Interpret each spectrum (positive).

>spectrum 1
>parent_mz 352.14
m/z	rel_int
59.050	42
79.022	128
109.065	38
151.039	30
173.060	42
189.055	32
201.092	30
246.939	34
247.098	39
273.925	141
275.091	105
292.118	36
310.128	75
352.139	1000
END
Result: By mass alone: 109.065 C7H9O+, 59.050 C3H7O+. It comes off at 75 s.

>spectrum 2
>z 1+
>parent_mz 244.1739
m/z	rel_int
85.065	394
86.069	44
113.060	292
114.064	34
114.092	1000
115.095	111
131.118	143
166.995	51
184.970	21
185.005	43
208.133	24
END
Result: Tentative composition C12H23N2O3+. The selected precursor is its M+1 isotope peak. Estimated probability 0.62. It comes off at 75 s.

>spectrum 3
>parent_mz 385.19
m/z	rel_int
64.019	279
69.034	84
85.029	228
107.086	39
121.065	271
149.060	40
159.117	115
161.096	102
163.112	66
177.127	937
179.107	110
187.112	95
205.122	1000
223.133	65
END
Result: By mass alone: 163.112 C11H15O+, 159.117 C12H15+, 121.065 C8H9O+, 85.029 C4H5O2+, 69.034 C4H5O+. It comes off at 99 s.

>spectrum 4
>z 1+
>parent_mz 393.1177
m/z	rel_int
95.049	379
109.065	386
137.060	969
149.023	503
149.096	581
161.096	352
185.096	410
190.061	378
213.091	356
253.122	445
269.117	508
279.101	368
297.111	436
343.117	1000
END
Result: By mass alone: 149.023 C8H5O3+, 109.065 C7H9O+, 95.049 C6H7O+. It comes off at 104 s.

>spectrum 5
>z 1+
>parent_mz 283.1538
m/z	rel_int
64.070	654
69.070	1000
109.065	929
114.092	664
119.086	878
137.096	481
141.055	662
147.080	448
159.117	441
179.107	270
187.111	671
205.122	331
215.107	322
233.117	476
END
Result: By mass alone: 159.117 C12H15+, 141.055 C7H9O3+, 137.096 C9H13O+, 119.086 C9H11+, 114.092 C6H12NO+, 109.065 C7H9O+, 69.070 C5H9+. It comes off at 109 s.

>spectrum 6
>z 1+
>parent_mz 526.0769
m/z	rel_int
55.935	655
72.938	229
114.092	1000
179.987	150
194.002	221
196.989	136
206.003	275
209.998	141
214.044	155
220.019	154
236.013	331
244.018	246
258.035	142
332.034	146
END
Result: By mass alone: 114.092 C6H12NO+. It comes off at 122 s.

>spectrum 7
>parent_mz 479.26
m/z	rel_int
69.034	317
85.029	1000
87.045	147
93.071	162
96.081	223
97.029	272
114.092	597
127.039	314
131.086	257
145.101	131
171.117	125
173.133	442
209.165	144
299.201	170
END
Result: By mass alone: 173.133 C13H17+, 171.117 C13H15+, 145.101 C11H13+, 131.086 C10H11+, 127.039 C6H7O3+, 114.092 C6H12NO+, 97.029 C5H5O2+, 96.081 C6H10N+, 93.071 C7H9+, 87.045 C4H7O2+, 85.029 C4H5O2+. It comes off at 151 s.

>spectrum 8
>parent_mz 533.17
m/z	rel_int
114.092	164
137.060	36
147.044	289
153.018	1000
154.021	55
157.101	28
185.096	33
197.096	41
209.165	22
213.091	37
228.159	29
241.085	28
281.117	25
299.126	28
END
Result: By mass alone: 114.092 C6H12NO+. It comes off at 157 s.

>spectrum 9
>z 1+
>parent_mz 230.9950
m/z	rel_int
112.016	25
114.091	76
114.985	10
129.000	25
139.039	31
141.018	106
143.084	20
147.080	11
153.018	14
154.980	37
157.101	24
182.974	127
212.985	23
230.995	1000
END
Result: By mass alone: 139.039 C7H7O3+. It comes off at 171 s.

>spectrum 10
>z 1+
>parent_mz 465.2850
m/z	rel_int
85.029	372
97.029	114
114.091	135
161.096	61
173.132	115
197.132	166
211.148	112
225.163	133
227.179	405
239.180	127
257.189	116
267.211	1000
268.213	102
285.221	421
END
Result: By mass alone: 173.132 C13H17+, 114.091 C6H12NO+, 97.029 C5H5O2+, 85.029 C4H5O2+. It comes off at 174 s.

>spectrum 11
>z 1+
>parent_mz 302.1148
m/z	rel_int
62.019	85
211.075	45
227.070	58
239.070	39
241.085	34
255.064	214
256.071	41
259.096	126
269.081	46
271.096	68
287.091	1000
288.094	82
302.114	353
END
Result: Likely metal adduct ion. Estimated probability 0.55. It comes off at 211 s.

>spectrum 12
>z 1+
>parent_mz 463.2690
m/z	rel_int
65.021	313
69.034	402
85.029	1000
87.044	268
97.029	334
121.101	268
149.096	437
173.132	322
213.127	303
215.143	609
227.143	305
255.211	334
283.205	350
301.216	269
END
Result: By mass alone: 97.029 C5H5O2+, 87.044 C4H7O2+, 85.029 C4H5O2+, 69.034 C4H5O+. It comes off at 222 s.

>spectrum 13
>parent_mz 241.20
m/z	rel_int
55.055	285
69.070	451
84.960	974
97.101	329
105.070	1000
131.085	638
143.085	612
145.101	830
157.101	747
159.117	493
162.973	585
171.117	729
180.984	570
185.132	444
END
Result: By mass alone: 97.101 C7H13+, 69.070 C5H9+, 55.055 C4H7+. It comes off at 240 s.

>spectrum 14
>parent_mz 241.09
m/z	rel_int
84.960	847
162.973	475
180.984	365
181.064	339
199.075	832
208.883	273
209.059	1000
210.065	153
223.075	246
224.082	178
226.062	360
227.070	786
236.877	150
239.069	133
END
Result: Unknown. It comes off at 244 s.

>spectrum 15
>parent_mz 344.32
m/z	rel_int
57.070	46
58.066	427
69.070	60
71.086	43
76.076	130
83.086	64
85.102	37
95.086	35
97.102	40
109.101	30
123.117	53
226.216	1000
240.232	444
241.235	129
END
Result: By mass alone: 123.117 C9H15+, 83.086 C6H11+, 76.076 C3H10NO+, 69.070 C5H9+, 58.066 C3H8N+. It comes off at 251 s.

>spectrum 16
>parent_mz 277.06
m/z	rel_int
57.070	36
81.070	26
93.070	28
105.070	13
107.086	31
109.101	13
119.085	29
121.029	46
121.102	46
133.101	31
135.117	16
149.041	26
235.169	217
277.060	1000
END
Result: By mass alone: 93.070 C7H9+, 81.070 C6H9+, 57.070 C4H9+. It comes off at 261 s.

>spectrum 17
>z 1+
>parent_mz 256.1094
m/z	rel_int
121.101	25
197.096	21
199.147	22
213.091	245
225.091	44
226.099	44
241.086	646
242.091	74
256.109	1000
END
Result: Reads as calcium adduct ion (CaC10H20N2O3+). Estimated probability 0.64. It comes off at 265 s.

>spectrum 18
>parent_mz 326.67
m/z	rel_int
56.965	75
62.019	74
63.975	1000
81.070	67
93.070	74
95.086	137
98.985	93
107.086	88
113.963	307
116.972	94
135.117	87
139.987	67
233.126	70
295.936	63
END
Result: By mass alone: 107.086 C8H11+, 95.086 C7H11+, 93.070 C7H9+, 81.070 C6H9+. It comes off at 274 s.

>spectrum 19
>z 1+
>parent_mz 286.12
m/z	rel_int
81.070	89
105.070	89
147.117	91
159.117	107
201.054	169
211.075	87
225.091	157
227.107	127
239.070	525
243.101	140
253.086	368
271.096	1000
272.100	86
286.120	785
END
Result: Likely metal adduct ion. Estimated probability 0.63. It comes off at 281 s.

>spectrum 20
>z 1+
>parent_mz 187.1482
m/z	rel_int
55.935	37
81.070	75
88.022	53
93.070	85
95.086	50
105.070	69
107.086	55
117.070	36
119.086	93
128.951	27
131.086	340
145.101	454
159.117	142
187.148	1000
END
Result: By mass alone: 159.117 C12H15+, 145.101 C11H13+, 131.086 C10H11+, 119.086 C9H11+, 117.070 C9H9+, 107.086 C8H11+, 105.070 C8H9+, 95.086 C7H11+, 93.070 C7H9+, 81.070 C6H9+. It comes off at 312 s.

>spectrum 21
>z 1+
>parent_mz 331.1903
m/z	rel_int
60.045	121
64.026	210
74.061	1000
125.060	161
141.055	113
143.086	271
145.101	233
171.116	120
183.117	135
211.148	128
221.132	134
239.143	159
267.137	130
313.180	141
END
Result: By mass alone: 145.101 C11H13+, 143.086 C11H11+, 141.055 C7H9O3+, 125.060 C7H9O2+, 74.061 C3H8NO+, 60.045 C2H6NO+. It comes off at 328 s.

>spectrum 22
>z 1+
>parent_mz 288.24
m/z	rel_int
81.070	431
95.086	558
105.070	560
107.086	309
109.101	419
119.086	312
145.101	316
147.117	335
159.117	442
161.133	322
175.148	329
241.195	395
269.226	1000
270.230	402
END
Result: The ion is C20H31O+. The selected precursor is its M+1 isotope peak. Estimated probability 0.97. It comes off at 330 s.

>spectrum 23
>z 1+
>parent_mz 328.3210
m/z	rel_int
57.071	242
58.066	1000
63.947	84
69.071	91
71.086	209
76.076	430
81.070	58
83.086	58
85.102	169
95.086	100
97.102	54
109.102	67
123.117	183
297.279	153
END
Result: By mass alone: 123.117 C9H15+, 109.102 C8H13+, 97.102 C7H13+, 95.086 C7H11+, 85.102 C6H13+, 83.086 C6H11+, 81.070 C6H9+, 76.076 C3H10NO+, 71.086 C5H11+, 69.071 C5H9+. It comes off at 340 s.

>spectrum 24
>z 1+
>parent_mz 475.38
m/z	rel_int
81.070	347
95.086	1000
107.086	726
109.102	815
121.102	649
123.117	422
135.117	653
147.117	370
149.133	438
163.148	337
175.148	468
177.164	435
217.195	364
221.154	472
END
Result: By mass alone: 163.148 C12H19+, 149.133 C11H17+, 147.117 C11H15+, 135.117 C10H15+, 123.117 C9H15+, 109.102 C8H13+, 107.086 C8H11+, 95.086 C7H11+, 81.070 C6H9+. It comes off at 341 s.

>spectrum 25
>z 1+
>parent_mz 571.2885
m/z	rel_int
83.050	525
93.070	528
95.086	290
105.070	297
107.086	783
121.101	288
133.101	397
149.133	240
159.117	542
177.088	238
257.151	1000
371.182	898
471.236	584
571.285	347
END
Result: By mass alone: 159.117 C12H15+, 149.133 C11H17+, 107.086 C8H11+, 105.070 C8H9+, 95.086 C7H11+, 93.070 C7H9+, 83.050 C5H7O+. It comes off at 350 s.

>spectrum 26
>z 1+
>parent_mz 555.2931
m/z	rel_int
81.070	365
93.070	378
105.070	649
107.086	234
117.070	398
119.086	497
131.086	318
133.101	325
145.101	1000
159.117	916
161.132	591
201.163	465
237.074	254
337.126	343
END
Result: By mass alone: 161.132 C12H17+, 159.117 C12H15+, 145.101 C11H13+, 131.086 C10H11+, 119.086 C9H11+, 117.070 C9H9+, 107.086 C8H11+, 105.070 C8H9+, 93.070 C7H9+, 81.070 C6H9+. It comes off at 350 s.

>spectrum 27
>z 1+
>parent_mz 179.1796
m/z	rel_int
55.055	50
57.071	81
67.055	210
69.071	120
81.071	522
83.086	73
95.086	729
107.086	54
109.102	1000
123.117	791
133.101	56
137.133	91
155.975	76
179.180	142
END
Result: By mass alone: 137.133 C10H17+, 123.117 C9H15+, 109.102 C8H13+, 107.086 C8H11+, 95.086 C7H11+, 83.086 C6H11+, 81.071 C6H9+. It comes off at 409 s.

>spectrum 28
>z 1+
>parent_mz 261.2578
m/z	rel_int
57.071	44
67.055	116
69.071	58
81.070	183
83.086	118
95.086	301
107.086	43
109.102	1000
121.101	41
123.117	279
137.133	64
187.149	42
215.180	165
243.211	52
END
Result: By mass alone: 137.133 C10H17+, 123.117 C9H15+, 109.102 C8H13+, 95.086 C7H11+, 83.086 C6H11+, 81.070 C6H9+. It comes off at 422 s.

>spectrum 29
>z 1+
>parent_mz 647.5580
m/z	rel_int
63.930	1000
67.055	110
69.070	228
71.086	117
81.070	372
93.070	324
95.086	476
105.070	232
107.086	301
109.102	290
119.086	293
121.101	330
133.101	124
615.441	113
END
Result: By mass alone: 119.086 C9H11+, 109.102 C8H13+, 107.086 C8H11+, 105.070 C8H9+, 95.086 C7H11+, 93.070 C7H9+, 81.070 C6H9+, 71.086 C5H11+, 69.070 C5H9+, 67.055 C5H7+. It comes off at 471 s.

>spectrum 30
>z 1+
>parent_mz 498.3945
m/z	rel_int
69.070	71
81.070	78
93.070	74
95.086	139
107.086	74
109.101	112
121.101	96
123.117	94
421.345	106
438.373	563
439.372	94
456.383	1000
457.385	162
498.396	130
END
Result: By mass alone: 123.117 C9H15+, 109.101 C8H13+, 107.086 C8H11+, 95.086 C7H11+, 93.070 C7H9+, 81.070 C6H9+, 69.070 C5H9+. It comes off at 553 s.

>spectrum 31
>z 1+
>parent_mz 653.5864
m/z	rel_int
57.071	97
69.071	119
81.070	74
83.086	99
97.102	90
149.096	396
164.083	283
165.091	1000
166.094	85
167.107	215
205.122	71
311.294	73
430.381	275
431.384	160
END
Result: By mass alone: 149.096 C10H13O+, 97.102 C7H13+, 83.086 C6H11+, 81.070 C6H9+, 69.071 C5H9+. It comes off at 616 s.

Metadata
Organism: Euphorbiaceae
Mass spectrometer: Q-Exactive Plus
Study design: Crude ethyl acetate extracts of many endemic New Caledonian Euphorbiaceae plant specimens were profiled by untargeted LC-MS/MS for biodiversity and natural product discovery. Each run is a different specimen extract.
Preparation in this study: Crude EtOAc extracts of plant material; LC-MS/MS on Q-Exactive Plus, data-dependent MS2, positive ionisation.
Run details: material: plant crude extract; extract: ethyl acetate; method: Q-Exactive Plus, ddMS2, positive mode; setting: New Caledonia
Project: New Caledonian Euphorbiaceae part2
